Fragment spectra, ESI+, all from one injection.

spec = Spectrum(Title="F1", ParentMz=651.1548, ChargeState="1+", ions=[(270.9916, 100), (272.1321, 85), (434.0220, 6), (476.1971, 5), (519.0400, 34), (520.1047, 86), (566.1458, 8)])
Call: Formula candidates: C21H37N2O17P2+, score 0.11. Eluted at 50.2 min. Energy setting: 35.

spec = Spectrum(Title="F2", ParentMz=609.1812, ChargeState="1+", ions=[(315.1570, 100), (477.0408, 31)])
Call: Ion formula probably C28H33O15+. A better scan would help confirm this. Eluted at 50.3 min. Energy setting: 35.

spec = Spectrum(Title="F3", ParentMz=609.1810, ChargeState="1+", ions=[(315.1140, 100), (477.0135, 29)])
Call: Ion formula probably C28H33O15+. A better scan would help confirm this. Eluted at 50.3 min. Energy setting: 35.

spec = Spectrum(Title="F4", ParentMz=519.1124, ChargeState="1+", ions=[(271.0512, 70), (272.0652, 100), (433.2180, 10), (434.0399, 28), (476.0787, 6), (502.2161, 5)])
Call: Formula candidates: C18H24N4O12P+, score 0.11. Eluted at 50.3 min. Energy setting: 35.

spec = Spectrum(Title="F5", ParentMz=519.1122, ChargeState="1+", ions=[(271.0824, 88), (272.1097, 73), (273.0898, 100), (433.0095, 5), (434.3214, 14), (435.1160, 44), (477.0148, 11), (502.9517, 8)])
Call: Formula candidates: C18H24N4O12P+, score 0.16. Eluted at 50.4 min. Energy setting: 35.

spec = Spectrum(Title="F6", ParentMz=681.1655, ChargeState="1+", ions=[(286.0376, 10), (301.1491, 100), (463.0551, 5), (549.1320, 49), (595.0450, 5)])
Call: Ion formula probably C30H33O18+. A better scan would help confirm this. Eluted at 50.5 min. Energy setting: 35.

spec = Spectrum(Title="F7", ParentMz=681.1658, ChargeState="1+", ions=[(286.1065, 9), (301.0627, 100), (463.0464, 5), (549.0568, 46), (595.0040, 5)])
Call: Ion formula probably C30H33O18+. A better scan would help confirm this. Eluted at 50.5 min. Energy setting: 35.

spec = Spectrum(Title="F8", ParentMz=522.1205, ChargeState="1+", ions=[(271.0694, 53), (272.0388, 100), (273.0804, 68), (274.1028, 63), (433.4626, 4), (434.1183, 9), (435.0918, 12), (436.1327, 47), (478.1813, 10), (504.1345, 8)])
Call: Formula candidates: C21H25NNaO13+, score 0.11. The spectrum may be mixed. Eluted at 50.7 min. Energy setting: 35.

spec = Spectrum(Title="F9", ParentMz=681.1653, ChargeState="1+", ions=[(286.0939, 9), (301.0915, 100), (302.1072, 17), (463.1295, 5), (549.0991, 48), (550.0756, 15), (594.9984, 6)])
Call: Ion formula probably C30H33O18+. A better scan would help confirm this. Eluted at 50.7 min. Energy setting: 35.
Chance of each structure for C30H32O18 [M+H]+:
  0.10 Chrysoeriol 7-O-(6''-malonyl-apiosyl-glucoside), COc1cc(-c2cc(=O)c3c(O)cc(OC4OC(COC(=O)CC(=O)O)C(O)C(O)C4OC4OCC(O)(CO)C4O)cc3o2)ccc1O
  0.90 something else
Assigned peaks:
  m/z 301.0915 C13H17O8+
  m/z 550.0756 C27H18O13+•

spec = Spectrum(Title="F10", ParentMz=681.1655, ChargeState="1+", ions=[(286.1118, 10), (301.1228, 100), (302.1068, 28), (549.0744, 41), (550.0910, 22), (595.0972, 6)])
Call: Ion formula probably C30H33O18+. A better scan would help confirm this. Eluted at 50.7 min. Energy setting: 35.
Chance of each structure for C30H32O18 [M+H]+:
  0.10 Chrysoeriol 7-O-(6''-malonyl-apiosyl-glucoside), COc1cc(-c2cc(=O)c3c(O)cc(OC4OC(COC(=O)CC(=O)O)C(O)C(O)C4OC4OCC(O)(CO)C4O)cc3o2)ccc1O
  0.90 something else
Assigned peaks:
  m/z 301.1228 C21H17O2+
  m/z 549.0744 C20H21O18+ (loss of C10H12)

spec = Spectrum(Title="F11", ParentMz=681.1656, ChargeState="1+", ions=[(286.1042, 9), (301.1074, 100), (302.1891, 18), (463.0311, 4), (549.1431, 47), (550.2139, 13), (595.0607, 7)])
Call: Ion formula probably C30H33O18+. A better scan would help confirm this. Eluted at 50.8 min. Energy setting: 35.
Chance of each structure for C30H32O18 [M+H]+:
  0.10 Chrysoeriol 7-O-(6''-malonyl-apiosyl-glucoside), COc1cc(-c2cc(=O)c3c(O)cc(OC4OC(COC(=O)CC(=O)O)C(O)C(O)C4OC4OCC(O)(CO)C4O)cc3o2)ccc1O
  0.90 something else
Assigned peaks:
  m/z 301.1074 C17H17O5+
  m/z 549.1431 C22H29O16+ (loss of C8H4O2)

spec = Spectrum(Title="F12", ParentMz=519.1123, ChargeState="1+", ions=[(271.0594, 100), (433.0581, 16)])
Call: Ion formula probably C24H23O13+. Eluted at 50.9 min. Energy setting: 35.
Chance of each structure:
  0.13 Pelargonidin 3-O-(6-O-malonyl-glucoside), O=C(O)CC(=O)OCC1OC(Oc2cc3c(O)cc(O)cc3[o+]c2-c2ccc(O)cc2)C(O)C(O)C1O as [M]+
  0.07 Malonylgenistin, O=C(O)CC(=O)OCC1OC(Oc2cc(O)c3c(=O)c(-c4ccc(O)cc4)coc3c2)C(O)C(O)C1O as [M+H]+
  0.07 O=C(O)CC(=O)OCC1OC(Oc2cc(O)c3c(=O)cc(-c4ccc(O)cc4)oc3c2)C(O)C(O)C1O as [M+H]+
  0.73 something else
Assigned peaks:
  m/z 271.0594 C15H11O5+

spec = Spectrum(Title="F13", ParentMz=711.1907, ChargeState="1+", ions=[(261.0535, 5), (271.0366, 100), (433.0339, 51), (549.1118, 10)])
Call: Formula candidates: C34H32N4NaO12+, score 0.12. Eluted at 50.9 min. Energy setting: 35.

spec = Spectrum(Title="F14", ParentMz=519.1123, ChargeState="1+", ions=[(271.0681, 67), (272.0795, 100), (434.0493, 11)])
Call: Formula candidates: C18H24N4O12P+, score 0.12. Eluted at 51.0 min. Energy setting: 35.

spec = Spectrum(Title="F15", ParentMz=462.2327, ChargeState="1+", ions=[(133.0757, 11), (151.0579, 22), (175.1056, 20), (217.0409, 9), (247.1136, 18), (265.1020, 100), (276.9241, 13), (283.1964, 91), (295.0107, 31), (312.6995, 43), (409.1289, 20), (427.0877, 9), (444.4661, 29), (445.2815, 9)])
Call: No annotation. Eluted at 51.0 min. Energy setting: 35.

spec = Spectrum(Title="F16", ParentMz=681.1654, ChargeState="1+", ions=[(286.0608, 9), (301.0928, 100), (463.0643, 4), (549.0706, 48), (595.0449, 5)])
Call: Formula candidates: C24H34N4O17P+, score 0.16. Eluted at 51.0 min. Energy setting: 35.

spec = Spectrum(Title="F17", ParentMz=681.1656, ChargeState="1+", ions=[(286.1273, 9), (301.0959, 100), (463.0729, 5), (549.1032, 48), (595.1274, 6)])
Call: Formula candidates: C22H39N2O18P2+, score 0.19. Eluted at 51.0 min. Energy setting: 35.

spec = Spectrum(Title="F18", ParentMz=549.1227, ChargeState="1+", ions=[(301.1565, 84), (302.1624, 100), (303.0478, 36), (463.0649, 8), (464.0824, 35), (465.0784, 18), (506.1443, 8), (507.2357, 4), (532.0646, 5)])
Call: Formula candidates: C19H26N4O13P+, score 0.16. Eluted at 51.0 min. Energy setting: 35.

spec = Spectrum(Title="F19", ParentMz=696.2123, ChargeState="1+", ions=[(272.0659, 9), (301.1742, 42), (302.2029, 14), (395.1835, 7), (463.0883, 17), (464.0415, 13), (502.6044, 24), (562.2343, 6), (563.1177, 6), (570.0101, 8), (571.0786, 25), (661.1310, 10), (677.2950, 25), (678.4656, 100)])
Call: Ion formula probably C31H38NO17+. Some main peaks are unassigned, so the spectrum may be mixed. Eluted at 51.2 min. Energy setting: 35.

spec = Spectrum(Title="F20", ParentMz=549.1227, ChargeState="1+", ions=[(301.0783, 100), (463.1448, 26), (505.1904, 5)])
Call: Ion formula probably C25H25O14+. A better scan would help confirm this. Eluted at 51.5 min. Energy setting: 35.

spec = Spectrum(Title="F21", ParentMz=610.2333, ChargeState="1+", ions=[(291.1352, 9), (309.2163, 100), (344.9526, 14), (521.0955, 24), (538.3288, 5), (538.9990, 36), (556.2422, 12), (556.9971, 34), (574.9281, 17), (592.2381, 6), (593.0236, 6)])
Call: Ion formula probably C25H40NO16+. A better scan would help confirm this. Some main peaks are unassigned, so the spectrum may be mixed. Eluted at 51.5 min. Energy setting: 35.

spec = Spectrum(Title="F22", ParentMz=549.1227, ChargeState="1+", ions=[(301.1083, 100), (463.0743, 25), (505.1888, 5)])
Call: Tentatively Chrysoeriol 7-O-(6''-malonyl-glucoside), COc1cc(-c2cc(=O)c3c(O)cc(OC4OC(COC(=O)CC(=O)O)C(O)C(O)C4O)cc3o2)ccc1O or a related isomer (C25H24O14, [M+H]+). A better scan would help confirm this. Eluted at 51.5 min. Energy setting: 35.
Chance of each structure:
  0.13 Peonidin 3-(6''-malonyl-glucoside), COc1cc(-c2[o+]c3cc(O)cc(O)c3cc2OC2OC(COC(=O)CC(=O)O)C(O)C(O)C2O)ccc1O as [M]+
  0.07 Chrysoeriol 7-O-(6''-malonyl-glucoside), COc1cc(-c2cc(=O)c3c(O)cc(OC4OC(COC(=O)CC(=O)O)C(O)C(O)C4O)cc3o2)ccc1O as [M+H]+
  0.05 Luteolin 4'-methyl ether 7-(6''-malonylglucoside), COc1ccc(-c2cc(=O)c3c(O)cc(OC4OC(COC(=O)CC(=O)O)C(O)C(O)C4O)cc3o2)cc1O as [M+H]+
  0.75 something else
Assigned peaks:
  m/z 301.1083 C17H17O5+

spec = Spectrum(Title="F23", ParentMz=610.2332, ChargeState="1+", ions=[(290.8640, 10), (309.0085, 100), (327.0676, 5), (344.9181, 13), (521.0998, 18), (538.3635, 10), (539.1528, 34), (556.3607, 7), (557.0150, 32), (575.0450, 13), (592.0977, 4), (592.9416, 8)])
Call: Ion formula probably C25H40NO16+. A better scan would help confirm this. Eluted at 51.5 min. Energy setting: 35.

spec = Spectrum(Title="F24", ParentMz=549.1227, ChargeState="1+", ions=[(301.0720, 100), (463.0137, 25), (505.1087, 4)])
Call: [M+H]+ of C25H24O14; probably Chrysoeriol 7-O-(6''-malonyl-glucoside), COc1cc(-c2cc(=O)c3c(O)cc(OC4OC(COC(=O)CC(=O)O)C(O)C(O)C4O)cc3o2)ccc1O or a near isomer. Eluted at 51.5 min. Energy setting: 35.
Chance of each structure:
  0.16 Peonidin 3-(6''-malonyl-glucoside), COc1cc(-c2[o+]c3cc(O)cc(O)c3cc2OC2OC(COC(=O)CC(=O)O)C(O)C(O)C2O)ccc1O as [M]+
  0.09 Chrysoeriol 7-O-(6''-malonyl-glucoside), COc1cc(-c2cc(=O)c3c(O)cc(OC4OC(COC(=O)CC(=O)O)C(O)C(O)C4O)cc3o2)ccc1O as [M+H]+
  0.06 Luteolin 4'-methyl ether 7-(6''-malonylglucoside), COc1ccc(-c2cc(=O)c3c(O)cc(OC4OC(COC(=O)CC(=O)O)C(O)C(O)C4O)cc3o2)cc1O as [M+H]+
  0.03 COc1c(OC2OC(COC(=O)CC(=O)O)C(O)C(O)C2O)cc2oc(-c3ccc(O)cc3)cc(=O)c2c1O as [M+H]+
  0.66 something else
Assigned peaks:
  m/z 301.0720 C16H13O6+
  m/z 463.0137 C19H11O14+ (loss of C6H14)

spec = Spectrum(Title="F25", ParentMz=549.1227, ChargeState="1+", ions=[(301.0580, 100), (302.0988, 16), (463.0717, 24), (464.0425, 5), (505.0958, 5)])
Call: Ion formula probably C25H25O14+. A better scan would help confirm this. Eluted at 51.5 min. Energy setting: 35.

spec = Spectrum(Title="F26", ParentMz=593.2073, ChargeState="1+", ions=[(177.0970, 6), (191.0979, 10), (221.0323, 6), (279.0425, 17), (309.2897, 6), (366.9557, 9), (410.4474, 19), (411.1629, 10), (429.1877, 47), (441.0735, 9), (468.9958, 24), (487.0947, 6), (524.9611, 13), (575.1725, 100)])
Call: Ion formula probably C25H37O16+. Another ion of the same compound would help confirm this. Some main peaks are unassigned, so the spectrum may be mixed. Eluted at 51.5 min. Energy setting: 35.

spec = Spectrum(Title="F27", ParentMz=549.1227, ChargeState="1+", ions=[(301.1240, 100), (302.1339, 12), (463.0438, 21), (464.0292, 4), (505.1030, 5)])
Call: Ion formula probably C25H25O14+. A better scan would help confirm this. Eluted at 51.6 min. Energy setting: 35.

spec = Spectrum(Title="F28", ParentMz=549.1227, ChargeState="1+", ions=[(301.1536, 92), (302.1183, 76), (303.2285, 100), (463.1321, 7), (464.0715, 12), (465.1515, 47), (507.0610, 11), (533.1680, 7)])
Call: Ion formula probably C25H25O14+. A better scan would help confirm this. Some main peaks are unassigned, so the spectrum may be mixed. Eluted at 51.6 min. Energy setting: 35.

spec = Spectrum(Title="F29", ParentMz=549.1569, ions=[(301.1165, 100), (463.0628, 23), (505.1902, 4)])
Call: Formula candidates: C32H26FN4S2+, score 0.13. The spectrum may be mixed. Eluted at 51.6 min. Energy setting: 35.

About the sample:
Listed for the study as a whole: Petroselinum crispum, blank sample
Mass spectrometer: LTQ-FT (Thermo Fisher Scientific)
Sample metadata: tissue: shoot; organism: Petroselinum crispum; cultivar: Paramount; treatment: greenhouse grown
Title: LC-MS analysis of parsley
